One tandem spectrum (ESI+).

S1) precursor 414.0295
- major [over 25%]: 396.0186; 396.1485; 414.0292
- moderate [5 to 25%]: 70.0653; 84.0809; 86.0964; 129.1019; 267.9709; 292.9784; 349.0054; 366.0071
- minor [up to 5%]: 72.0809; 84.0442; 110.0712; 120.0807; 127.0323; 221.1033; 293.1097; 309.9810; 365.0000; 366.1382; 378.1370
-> Neutral losses: H2O to 396.0186. Fragments with one fitting formula: 129.1019 C6H13N2O+, 86.0964 C5H12N+, 84.0809 C5H10N+, 70.0653 C4H8N+. Eluted at 2.2 min.

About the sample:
Source given for the study: environmental samples
MS platform: Q Exactive
Method: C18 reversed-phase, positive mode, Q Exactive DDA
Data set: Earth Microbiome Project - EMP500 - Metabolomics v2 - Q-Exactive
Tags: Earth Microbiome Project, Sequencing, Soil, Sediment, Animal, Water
